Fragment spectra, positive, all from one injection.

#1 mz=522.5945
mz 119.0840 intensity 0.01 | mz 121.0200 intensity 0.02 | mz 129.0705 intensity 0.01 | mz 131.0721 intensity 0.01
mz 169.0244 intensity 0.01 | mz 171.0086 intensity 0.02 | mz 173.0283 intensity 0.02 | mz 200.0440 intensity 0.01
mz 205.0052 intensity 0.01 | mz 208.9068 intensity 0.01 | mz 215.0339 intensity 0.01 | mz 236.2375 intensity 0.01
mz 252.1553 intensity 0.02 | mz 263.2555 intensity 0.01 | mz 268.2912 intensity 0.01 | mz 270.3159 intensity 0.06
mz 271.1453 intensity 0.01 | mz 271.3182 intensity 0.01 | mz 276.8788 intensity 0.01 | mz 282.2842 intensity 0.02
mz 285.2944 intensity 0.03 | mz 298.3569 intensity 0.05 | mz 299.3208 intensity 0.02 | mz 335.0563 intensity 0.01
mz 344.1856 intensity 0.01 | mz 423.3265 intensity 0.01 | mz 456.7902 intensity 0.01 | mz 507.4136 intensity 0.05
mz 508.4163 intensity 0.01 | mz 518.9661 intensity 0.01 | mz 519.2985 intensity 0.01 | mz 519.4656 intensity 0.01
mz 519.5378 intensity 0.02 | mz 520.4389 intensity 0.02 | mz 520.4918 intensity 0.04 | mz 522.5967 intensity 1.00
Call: The ion is C36H76N+. A better scan would help confirm this. RT = 550 s

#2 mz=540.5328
mz 87.0429 intensity 0.04 | mz 88.0407 intensity 0.03 | mz 88.0766 intensity 0.05 (C4H10NO+) | mz 95.0869 intensity 0.07
mz 111.0818 intensity 0.02 | mz 200.9343 intensity 0.03 | mz 212.2393 intensity 0.02 | mz 244.1886 intensity 0.02
mz 253.2579 intensity 0.02 | mz 254.2498 intensity 0.02 | mz 255.2481 intensity 0.02 | mz 256.2637 intensity 0.26 (C16H34NO+)
mz 257.2618 intensity 0.04 | mz 272.2730 intensity 0.02 | mz 274.2739 intensity 0.05 (C16H36NO2+) | mz 281.2934 intensity 0.11
mz 282.2797 intensity 1.00 (C18H36NO+) | mz 283.2852 intensity 0.18 | mz 284.2917 intensity 0.06 | mz 285.2791 intensity 0.03
mz 285.2993 intensity 0.03 | mz 299.3033 intensity 0.30 | mz 300.3055 intensity 0.08 | mz 309.1566 intensity 0.02
mz 310.3183 intensity 0.02 | mz 311.2958 intensity 0.15 (C20H39O2+) | mz 312.3015 intensity 0.04 | mz 316.3039 intensity 0.02
mz 537.3223 intensity 0.02 | mz 537.5337 intensity 0.26 | mz 537.6191 intensity 0.05 | mz 538.3364 intensity 0.03
mz 538.5331 intensity 0.17 | mz 540.5355 intensity 0.97 (C34H70NO3+ (precursor))
Call: Best ion formula, uncertain: C34H70NO3+. A better scan would help confirm this. (p = 0.74). RT = 524 s

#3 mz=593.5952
mz 95.0858 intensity 0.02 | mz 117.0851 intensity 0.02 | mz 144.0732 intensity 0.03 | mz 175.1234 intensity 0.02
mz 187.1474 intensity 0.02 | mz 197.1156 intensity 0.02 | mz 244.1672 intensity 0.03 | mz 301.9053 intensity 0.03
mz 307.3239 intensity 0.03 | mz 309.1494 intensity 0.02 | mz 309.3252 intensity 0.24 (C20H41N2+) | mz 310.3109 intensity 1.00 (C20H40NO+)
mz 311.3102 intensity 0.21 | mz 312.3053 intensity 0.03 | mz 312.3330 intensity 0.02 | mz 327.3354 intensity 0.36 (C20H43N2O+)
mz 328.3403 intensity 0.12 | mz 434.7251 intensity 0.03 | mz 436.3585 intensity 0.02 | mz 590.5000 intensity 0.03
mz 591.3251 intensity 0.02 | mz 591.5637 intensity 0.06 | mz 593.5967 intensity 0.73 (C38H77N2O2+ (precursor))
Call: [M+H]+ of C38H76N2O2; a weak lead is CCCCCCCCCCCCCCCCCC(=O)NCCNC(=O)CCCCCCCCCCCCCCCCC or something close to it. Class: Fatty Acyls. (p = 0.52). RT = 490 s.
Structure candidates for C38H76N2O2 [M+H]+, most likely first: CCCCCCCCCCCCCCCCCC(=O)NCCNC(=O)CCCCCCCCCCCCCCCCC (0.43); none of these (0.57)

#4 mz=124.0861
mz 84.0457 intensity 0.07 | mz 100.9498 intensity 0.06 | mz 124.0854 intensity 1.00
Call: Best ion formula, uncertain: C6H10N3+. A better scan would help confirm this. RT = 405 s

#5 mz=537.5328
mz 87.0428 intensity 0.04 | mz 88.0817 intensity 0.05 | mz 95.0862 intensity 0.02 | mz 104.9845 intensity 0.03
mz 105.9844 intensity 0.04 | mz 177.1156 intensity 0.03 | mz 179.0173 intensity 0.04 | mz 198.9058 intensity 0.02
mz 227.2061 intensity 0.04 | mz 251.0464 intensity 0.04 | mz 253.0372 intensity 0.02 | mz 254.2461 intensity 0.06 (C16H32NO+)
mz 256.2617 intensity 0.28 (C16H34NO+) | mz 257.2704 intensity 0.03 | mz 271.2669 intensity 0.03 | mz 281.2933 intensity 0.26 (C18H37N2+)
mz 282.2783 intensity 1.00 (C18H36NO+) | mz 283.2771 intensity 0.13 | mz 284.2937 intensity 0.15 (C18H38NO+) | mz 285.2915 intensity 0.03
mz 299.3021 intensity 0.43 | mz 299.6787 intensity 0.02 | mz 300.3040 intensity 0.11 | mz 302.3053 intensity 0.08 (C18H40NO2+)
mz 310.3147 intensity 0.05 | mz 311.2968 intensity 0.26 | mz 312.2912 intensity 0.04 | mz 329.0088 intensity 0.02
mz 333.2211 intensity 0.03 | mz 364.1806 intensity 0.03 | mz 424.3289 intensity 0.02 | mz 475.2800 intensity 0.03
mz 518.4941 intensity 0.03 | mz 535.2960 intensity 0.04 | mz 535.4590 intensity 0.02 | mz 537.5357 intensity 0.30 (C34H69N2O2+ (precursor))
Call: Likely formula C34H68N2O2 ([M+H]+, ion C34H69N2O2+). A better scan would help confirm this. (p = 0.71). RT = 488 s.
Structure candidates for C34H68N2O2 [M+H]+, most likely first: N-[2-(hexadecanoylamino)ethyl]hexadecanamide, CCCCCCCCCCCCCCCC(=O)NCCNC(=O)CCCCCCCCCCCCCCC (0.20); 2-hexyl-N-[2-(2-hexyldecanoylamino)ethyl]decanamide, CCCCCCCCC(CCCCCC)C(=O)NCCNC(=O)C(CCCCCC)CCCCCCCC (0.05); none of these (0.75)

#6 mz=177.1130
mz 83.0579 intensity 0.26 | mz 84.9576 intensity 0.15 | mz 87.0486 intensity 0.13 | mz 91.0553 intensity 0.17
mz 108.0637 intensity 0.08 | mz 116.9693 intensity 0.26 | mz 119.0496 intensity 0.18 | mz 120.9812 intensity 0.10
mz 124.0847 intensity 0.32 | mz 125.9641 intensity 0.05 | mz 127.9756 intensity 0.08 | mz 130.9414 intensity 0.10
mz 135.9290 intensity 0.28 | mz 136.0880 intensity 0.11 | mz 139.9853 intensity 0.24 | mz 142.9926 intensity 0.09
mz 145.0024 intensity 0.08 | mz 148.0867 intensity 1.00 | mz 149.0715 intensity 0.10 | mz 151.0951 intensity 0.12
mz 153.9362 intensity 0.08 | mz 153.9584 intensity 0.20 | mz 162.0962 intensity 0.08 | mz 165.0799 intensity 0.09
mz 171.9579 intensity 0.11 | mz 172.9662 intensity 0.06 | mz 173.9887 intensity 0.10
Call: Best ion formula, uncertain: C8H17O4+. The call may need more than this one scan. Much of the strong signal is not assigned to this ion. RT = 611 s

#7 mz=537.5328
mz 91.0499 intensity 0.02 | mz 131.0734 intensity 0.02 | mz 203.1298 intensity 0.02 | mz 254.2446 intensity 0.04
mz 256.2653 intensity 0.06 | mz 280.2582 intensity 0.02 | mz 281.2947 intensity 0.36 (C18H37N2+) | mz 282.2780 intensity 1.00 (C18H36NO+)
mz 283.2297 intensity 0.02 | mz 283.2791 intensity 0.15 | mz 285.2942 intensity 0.03 | mz 299.3058 intensity 0.69 (C18H39N2O+)
mz 300.3090 intensity 0.07 | mz 311.2910 intensity 0.08 | mz 327.3284 intensity 0.02 | mz 339.2997 intensity 0.02
mz 478.8795 intensity 0.02 | mz 519.5213 intensity 0.03 | mz 534.3704 intensity 0.03 | mz 534.4995 intensity 0.02
mz 534.5664 intensity 0.03 | mz 535.5063 intensity 0.03 | mz 537.5348 intensity 0.68 (C34H69N2O2+ (precursor))
Call: [M+H]+ of C34H68N2O2; a weak lead is N-[2-(hexadecanoylamino)ethyl]hexadecanamide, CCCCCCCCCCCCCCCC(=O)NCCNC(=O)CCCCCCCCCCCCCCC or something close to it. Class: Fatty Acyls. (p = 0.65). RT = 535 s.
Structure candidates for C34H68N2O2 [M+H]+, most likely first: N-[2-(hexadecanoylamino)ethyl]hexadecanamide, CCCCCCCCCCCCCCCC(=O)NCCNC(=O)CCCCCCCCCCCCCCC (0.65); none of these (0.35)

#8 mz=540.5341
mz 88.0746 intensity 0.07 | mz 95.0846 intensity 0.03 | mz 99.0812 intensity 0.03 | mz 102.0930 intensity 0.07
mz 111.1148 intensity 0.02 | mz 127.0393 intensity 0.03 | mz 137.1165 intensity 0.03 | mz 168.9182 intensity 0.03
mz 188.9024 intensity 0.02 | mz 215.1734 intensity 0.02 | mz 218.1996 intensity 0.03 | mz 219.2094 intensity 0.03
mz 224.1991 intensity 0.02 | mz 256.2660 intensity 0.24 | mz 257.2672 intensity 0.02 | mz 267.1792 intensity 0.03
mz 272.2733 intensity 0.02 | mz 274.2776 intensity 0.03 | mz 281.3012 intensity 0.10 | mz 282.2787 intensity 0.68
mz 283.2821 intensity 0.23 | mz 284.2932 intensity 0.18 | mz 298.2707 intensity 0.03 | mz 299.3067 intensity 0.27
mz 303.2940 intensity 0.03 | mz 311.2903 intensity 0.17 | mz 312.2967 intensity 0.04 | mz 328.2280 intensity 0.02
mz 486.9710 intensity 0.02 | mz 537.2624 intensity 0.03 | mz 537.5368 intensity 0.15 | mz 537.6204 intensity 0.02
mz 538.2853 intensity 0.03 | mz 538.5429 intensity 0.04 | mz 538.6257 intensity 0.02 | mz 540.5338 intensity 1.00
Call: No formula scored well. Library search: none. RT = 483 s

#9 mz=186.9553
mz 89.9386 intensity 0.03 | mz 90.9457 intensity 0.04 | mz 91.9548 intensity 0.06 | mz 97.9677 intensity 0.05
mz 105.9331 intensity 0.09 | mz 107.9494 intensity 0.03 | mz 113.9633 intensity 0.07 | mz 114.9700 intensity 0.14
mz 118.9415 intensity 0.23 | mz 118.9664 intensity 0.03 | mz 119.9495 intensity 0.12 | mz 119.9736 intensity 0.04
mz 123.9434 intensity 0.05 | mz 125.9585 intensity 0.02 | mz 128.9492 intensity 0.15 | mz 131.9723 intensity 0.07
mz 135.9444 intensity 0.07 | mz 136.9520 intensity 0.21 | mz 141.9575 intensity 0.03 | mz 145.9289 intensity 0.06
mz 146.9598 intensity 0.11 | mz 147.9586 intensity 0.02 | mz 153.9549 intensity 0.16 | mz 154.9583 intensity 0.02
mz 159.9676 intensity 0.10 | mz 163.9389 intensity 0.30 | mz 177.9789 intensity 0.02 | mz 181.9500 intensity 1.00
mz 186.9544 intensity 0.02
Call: Reads as inorganic or metal-containing ion. (p = 0.80). RT = 639 s

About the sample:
Mass spectrometer: maXis
Run type: blank
Dataset: AMG 500 09202016
